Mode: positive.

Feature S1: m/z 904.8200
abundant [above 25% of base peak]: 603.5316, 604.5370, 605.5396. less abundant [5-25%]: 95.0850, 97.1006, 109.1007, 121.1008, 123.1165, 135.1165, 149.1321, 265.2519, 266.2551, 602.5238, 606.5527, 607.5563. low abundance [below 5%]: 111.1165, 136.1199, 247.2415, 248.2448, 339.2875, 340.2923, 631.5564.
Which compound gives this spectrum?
Ion formula C57H108NO6+; adduct and structure open. What was isolated is the M+2 isotope of that ion. It comes off at 28.1 min.

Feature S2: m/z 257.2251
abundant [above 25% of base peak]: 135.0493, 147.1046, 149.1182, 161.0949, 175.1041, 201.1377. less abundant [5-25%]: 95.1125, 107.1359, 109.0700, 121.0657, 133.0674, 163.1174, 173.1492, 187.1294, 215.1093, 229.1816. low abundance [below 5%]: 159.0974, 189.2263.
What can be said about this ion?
Ion formula C19H29+; adduct and structure open. This scan alone may not settle the call. Some main peaks are unassigned, so the spectrum may be mixed. It comes off at 28.4 min.

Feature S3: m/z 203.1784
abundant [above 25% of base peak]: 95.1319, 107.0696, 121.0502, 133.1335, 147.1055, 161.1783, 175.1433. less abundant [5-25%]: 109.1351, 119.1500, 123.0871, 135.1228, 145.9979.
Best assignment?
Best ion formula, uncertain: C15H23+. This scan alone may not settle the call. Some main peaks are unassigned, so the spectrum may be mixed. It comes off at 28.4 min.

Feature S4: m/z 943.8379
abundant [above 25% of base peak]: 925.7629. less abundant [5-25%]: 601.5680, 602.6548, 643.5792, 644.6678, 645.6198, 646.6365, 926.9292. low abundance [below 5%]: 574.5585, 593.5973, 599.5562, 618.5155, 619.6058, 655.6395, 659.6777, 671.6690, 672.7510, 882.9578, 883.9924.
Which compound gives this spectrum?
Best ion formula, uncertain: C59H111N2O6+. Another ion of the same compound would help confirm this. Some main peaks are unassigned, so the spectrum may be mixed. It comes off at 28.1 min.

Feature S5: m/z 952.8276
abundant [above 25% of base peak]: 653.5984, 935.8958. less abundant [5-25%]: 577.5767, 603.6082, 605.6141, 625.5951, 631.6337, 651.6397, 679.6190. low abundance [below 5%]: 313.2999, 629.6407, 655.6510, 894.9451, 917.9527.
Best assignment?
Best ion formula, uncertain: C61H110NO6+. It comes off at 27.9 min.

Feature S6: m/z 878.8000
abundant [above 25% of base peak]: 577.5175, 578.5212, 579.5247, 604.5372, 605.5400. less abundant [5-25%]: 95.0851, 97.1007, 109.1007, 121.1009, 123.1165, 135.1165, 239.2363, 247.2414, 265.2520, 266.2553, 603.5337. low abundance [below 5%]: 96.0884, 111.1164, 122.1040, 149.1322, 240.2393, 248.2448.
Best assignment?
Fragments with one fitting formula: 135.1165 C10H15+, 123.1165 C9H15+, 121.1009 C9H13+, 109.1007 C8H13+, 97.1007 C7H13+, 95.0851 C7H11+. It comes off at 28.0 min.

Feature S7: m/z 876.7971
abundant [above 25% of base peak]: 577.5530 [C38H73O3+], 603.5892. less abundant [5-25%]: 575.5869, 579.5475, 859.8182.
Which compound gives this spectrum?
Best ion formula, uncertain: C55H106NO6+. It comes off at 28.2 min.

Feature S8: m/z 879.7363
abundant [above 25% of base peak]: 597.5569, 599.5653, 623.5764 [C43H75O2+]. less abundant [5-25%]: 575.5876, 577.5983, 598.6347, 600.5722, 601.5896, 624.5569, 625.5699. low abundance [below 5%]: 573.5723.
Which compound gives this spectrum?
Ion C55H100NaO6+, likely [M+Na]+ of C55H100O6; structure open. Class: Glycerolipids. This scan alone may not settle the call. It comes off at 27.8 min.

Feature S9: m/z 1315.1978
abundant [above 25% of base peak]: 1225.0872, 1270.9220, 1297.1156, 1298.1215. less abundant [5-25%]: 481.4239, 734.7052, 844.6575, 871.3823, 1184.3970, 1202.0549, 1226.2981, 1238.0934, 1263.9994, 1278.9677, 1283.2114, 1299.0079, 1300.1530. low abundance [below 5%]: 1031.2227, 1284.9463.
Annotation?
Best ion formula, uncertain: C90H156NO4+. Another ion of the same compound would help confirm this. Some main peaks are unassigned, so the spectrum may be mixed. It comes off at 28.4 min.

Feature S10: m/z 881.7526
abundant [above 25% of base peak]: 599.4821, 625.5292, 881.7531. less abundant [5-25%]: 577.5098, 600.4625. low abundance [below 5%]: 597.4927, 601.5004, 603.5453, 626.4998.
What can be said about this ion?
Best ion formula, uncertain: C55H102NaO6+. This scan alone may not settle the call. It comes off at 28.2 min.

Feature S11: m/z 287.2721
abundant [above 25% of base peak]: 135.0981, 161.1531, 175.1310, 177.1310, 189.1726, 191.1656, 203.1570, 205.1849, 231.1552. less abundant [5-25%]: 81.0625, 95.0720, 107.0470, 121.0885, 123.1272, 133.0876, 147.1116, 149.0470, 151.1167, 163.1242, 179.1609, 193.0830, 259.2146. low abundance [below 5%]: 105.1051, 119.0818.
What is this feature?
Ion formula C21H35+; adduct and structure open. This scan alone may not settle the call. Some main peaks are unassigned, so the spectrum may be mixed. It comes off at 28.4 min.

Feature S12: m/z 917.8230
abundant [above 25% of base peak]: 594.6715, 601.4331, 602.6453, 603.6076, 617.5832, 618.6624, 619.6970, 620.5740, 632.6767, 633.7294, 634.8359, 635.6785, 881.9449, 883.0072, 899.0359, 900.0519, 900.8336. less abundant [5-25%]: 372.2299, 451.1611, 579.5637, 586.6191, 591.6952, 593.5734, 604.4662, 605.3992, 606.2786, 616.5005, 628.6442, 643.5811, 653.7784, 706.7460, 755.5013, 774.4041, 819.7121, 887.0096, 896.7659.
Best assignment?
Best ion formula, uncertain: C57H109N2O6+. This scan alone may not settle the call. It comes off at 28.1 min.

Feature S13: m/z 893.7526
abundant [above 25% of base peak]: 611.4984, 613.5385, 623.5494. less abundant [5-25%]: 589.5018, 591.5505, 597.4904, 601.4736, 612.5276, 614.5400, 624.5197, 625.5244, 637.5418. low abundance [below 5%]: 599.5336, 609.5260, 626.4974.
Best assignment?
Best ion formula, uncertain: C56H102NaO6+. This scan alone may not settle the call. It comes off at 27.9 min.

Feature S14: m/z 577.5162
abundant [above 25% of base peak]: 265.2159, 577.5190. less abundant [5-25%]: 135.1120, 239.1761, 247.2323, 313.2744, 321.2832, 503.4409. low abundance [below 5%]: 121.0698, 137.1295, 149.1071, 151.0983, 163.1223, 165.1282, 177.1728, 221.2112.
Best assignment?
Best ion formula, uncertain: C37H69O4+. It comes off at 28.2 min.

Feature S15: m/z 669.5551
abundant [above 25% of base peak]: 301.2131 [C18H30NaO2+], 669.5576 [precursor]. less abundant [5-25%]: 302.2165, 369.3511 [C27H45+]. low abundance [below 5%]: 147.1165, 161.1322 [C12H17+].
Identity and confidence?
Ion C45H74NaO2+, likely [M+Na]+ of C45H74O2; structure open. Class: Steroids and steroid derivatives. This scan alone may not settle the call. It comes off at 27.9 min.

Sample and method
Source: Homo sapiens
Instrument: LTQ Velos ETD
Preparation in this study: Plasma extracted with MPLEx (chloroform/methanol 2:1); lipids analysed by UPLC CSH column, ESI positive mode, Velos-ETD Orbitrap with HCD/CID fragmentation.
This injection: method: LC-MS/MS lipidomics, positive mode; material: blood plasma; clinical group: undiagnosed disease network participant (proband or relative)
Data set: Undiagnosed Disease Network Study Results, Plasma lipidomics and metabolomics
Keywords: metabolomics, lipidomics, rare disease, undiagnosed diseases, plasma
